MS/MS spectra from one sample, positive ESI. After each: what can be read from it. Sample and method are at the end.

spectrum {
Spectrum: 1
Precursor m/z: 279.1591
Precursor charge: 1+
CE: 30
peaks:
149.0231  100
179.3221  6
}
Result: Composition C16H23O4+; not identified further. A better scan would help confirm this. RT 871 s.
Peak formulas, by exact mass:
- 149.0231 C8H5O3+ (loss of C8H18O)
Candidates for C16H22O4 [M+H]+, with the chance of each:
- Dibutyl phthalate, CCCCOC(=O)c1ccccc1C(=O)OCCCC 0.23
- Diisobutyl phthalate, CC(C)COC(=O)c1ccccc1C(=O)OCC(C)C 0.05
- Octyl hydrogen phthalate, CCCCCCCCOC(=O)c1ccccc1C(=O)O 0.04
- other 0.68

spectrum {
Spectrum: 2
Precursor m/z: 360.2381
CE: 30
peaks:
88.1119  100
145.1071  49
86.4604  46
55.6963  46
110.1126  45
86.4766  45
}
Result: Tentative composition C18H34NO6+. This ion alone may not settle the call. Much of the strong signal is not assigned to this ion. The spectrum may be mixed. RT 872 s.

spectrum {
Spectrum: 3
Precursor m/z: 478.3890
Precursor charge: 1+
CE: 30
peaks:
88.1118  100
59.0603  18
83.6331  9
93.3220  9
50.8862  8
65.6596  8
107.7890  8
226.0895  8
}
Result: Tentative composition C29H52NO4+. The spectrum may be mixed. RT 872 s.
Peak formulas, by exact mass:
- 88.1118 C5H14N+

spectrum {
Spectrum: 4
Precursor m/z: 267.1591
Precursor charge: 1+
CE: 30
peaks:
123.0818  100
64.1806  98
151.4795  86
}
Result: Composition C15H23O4+; not identified further. A better scan would help confirm this. RT 872 s.

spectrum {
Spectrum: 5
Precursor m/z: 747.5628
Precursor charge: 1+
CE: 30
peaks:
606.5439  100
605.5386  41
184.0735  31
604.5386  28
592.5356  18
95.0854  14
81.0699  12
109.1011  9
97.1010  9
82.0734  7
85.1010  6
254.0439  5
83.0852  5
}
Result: Precursor loses C2H8NO4P to 606.5439. Small ions: 109.1011 C8H13+, 97.1010 C7H13+, 95.0854 C7H11+, 85.1010 C6H13+, 81.0699 C6H9+. RT 872 s.

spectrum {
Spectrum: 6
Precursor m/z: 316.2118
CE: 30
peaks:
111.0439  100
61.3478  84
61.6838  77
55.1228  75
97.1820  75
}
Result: Tentative composition C16H30NO5+. A better scan would help confirm this. Much of the strong signal is not assigned to this ion. RT 872 s.

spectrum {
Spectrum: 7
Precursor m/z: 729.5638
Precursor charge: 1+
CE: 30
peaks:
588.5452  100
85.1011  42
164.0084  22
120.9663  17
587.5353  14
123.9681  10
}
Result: Tentatively the lipid PE O-36:3 (C41H78NO7P, [M+H]+). What was isolated is the M+1 isotope of that ion. RT 872 s.

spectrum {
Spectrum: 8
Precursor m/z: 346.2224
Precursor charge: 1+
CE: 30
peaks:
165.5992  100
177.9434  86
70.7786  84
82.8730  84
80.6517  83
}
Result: Tentative composition C17H32NO6+. A better scan would help confirm this. Much of the strong signal is not assigned to this ion. RT 873 s.

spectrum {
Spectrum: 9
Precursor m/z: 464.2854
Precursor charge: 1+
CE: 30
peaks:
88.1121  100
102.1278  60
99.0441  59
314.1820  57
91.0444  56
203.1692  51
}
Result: Tentative composition C22H42NO9+. This ion alone may not settle the call. The spectrum may be mixed. RT 873 s.
Peak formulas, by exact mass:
- 88.1121 C5H14N+
- 99.0441 C5H7O2+
- 102.1278 C6H16N+

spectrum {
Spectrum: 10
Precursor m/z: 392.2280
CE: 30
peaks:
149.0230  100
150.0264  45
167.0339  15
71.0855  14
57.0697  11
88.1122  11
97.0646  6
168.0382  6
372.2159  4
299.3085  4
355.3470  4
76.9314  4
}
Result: Tentative composition C18H34NO8+. This spectrum alone may not be enough to confirm it. The spectrum may be mixed. RT 873 s.
Peak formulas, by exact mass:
- 57.0697 C4H9+
- 71.0855 C5H11+
- 97.0646 C6H9O+
- 149.0230 C8H5O3+
- 167.0339 C8H7O4+

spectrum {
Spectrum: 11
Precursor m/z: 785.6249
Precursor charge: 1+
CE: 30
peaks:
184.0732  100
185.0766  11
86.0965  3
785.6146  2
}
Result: Tentative composition C45H87NO7P+. RT 874 s.

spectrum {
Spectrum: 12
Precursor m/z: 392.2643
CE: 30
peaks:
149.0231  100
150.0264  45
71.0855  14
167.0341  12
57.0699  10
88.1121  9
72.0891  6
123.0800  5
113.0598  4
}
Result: Tentative composition C19H38NO7+. This ion alone may not settle the call. The spectrum may be mixed. RT 874 s.
Peak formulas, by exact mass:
- 57.0699 C4H9+
- 71.0855 C5H11+
- 88.1121 C5H14N+
- 113.0598 C6H9O2+
- 123.0800 C8H11O+
- 149.0231 C8H5O3+
- 167.0341 C8H7O4+

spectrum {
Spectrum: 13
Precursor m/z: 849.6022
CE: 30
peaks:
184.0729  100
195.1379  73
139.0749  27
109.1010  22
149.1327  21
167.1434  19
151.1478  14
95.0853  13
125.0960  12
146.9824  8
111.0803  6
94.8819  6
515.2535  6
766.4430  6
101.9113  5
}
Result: Small ions: 151.1478 C11H19+, 125.0960 C8H13O+, 111.0803 C7H11O+, 109.1010 C8H13+, 95.0853 C7H11+. RT 874 s.

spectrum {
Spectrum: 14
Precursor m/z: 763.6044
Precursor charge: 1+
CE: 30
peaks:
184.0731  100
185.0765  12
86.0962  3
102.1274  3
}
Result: Probably PC 34:0, C42H84NO8P, as [M+H]+. What was isolated is the M+1 isotope of that ion. RT 874 s.

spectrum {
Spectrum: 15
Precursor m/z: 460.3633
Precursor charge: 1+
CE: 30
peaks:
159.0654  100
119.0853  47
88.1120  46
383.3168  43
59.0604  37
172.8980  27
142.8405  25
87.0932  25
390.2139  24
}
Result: Composition C25H50NO6+; not identified further. A better scan would help confirm this. The spectrum may be mixed. RT 875 s.
Peak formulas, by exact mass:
- 119.0853 C9H11+
- 159.0654 C7H11O4+

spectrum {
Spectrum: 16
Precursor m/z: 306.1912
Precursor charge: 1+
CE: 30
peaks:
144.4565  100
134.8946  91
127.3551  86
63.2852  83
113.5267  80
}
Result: Tentative composition C14H28NO6+. A better scan would help confirm this. Much of the strong signal is not assigned to this ion. RT 875 s.

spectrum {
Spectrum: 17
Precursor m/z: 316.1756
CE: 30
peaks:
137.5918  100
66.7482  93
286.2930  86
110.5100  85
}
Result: Tentative composition C15H26NO6+. A better scan would help confirm this. Much of the strong signal is not assigned to this ion. The spectrum may be mixed. RT 875 s.

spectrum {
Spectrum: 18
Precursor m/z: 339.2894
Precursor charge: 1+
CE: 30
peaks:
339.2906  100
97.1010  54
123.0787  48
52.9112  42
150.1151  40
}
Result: Composition C21H39O3+; not identified further. A better scan would help confirm this. RT 875 s.

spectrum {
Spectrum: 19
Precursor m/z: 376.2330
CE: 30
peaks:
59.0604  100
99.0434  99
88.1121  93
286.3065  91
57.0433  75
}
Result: Tentative composition C18H34NO7+. A better scan would help confirm this. Much of the strong signal is not assigned to this ion. RT 876 s.

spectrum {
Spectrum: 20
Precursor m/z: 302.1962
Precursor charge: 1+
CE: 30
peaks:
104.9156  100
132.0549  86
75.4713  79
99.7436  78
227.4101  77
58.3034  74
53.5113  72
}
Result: Tentative composition C15H28NO5+. A better scan would help confirm this. Much of the strong signal is not assigned to this ion. RT 876 s.

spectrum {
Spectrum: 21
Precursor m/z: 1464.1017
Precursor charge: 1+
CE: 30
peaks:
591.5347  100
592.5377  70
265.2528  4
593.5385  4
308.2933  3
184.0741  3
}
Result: Tentative composition C80H157N2O16P2+. This ion alone may not settle the call. Much of the strong signal is not assigned to this ion. RT 876 s.

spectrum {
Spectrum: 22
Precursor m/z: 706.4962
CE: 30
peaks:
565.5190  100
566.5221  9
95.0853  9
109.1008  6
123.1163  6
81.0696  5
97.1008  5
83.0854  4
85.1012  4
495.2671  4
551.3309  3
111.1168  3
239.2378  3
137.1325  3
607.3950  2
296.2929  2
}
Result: Small ions: 123.1163 C9H15+, 109.1008 C8H13+, 95.0853 C7H11+, 81.0696 C6H9+. The spectrum may be mixed. RT 876 s.

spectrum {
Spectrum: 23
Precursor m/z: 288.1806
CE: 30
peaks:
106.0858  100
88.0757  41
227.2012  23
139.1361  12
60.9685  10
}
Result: Composition C14H26NO5+; not identified further. A better scan would help confirm this. The spectrum may be mixed. RT 877 s.
Peak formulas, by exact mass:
- 88.0757 C4H10NO+
- 106.0858 C4H12NO2+ (loss of C10H14O3)

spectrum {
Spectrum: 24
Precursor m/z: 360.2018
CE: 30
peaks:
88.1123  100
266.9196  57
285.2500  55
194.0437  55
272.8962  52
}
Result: Tentative composition C17H30NO7+. This ion alone may not settle the call. Much of the strong signal is not assigned to this ion. The spectrum may be mixed. RT 877 s.

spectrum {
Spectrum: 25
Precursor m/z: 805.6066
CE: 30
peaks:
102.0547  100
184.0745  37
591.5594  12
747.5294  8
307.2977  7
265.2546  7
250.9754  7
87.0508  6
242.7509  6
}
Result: Tentative composition C43H86N2O9P+. This ion alone may not settle the call. RT 877 s.
Peak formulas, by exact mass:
- 102.0547 C4H8NO2+
- 184.0745 C12H10NO+

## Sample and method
Instrument: Thermo Orbitrap ID-X Tribrid
Method: positive mode lipidomics, C18
Run type: pooled QC
Run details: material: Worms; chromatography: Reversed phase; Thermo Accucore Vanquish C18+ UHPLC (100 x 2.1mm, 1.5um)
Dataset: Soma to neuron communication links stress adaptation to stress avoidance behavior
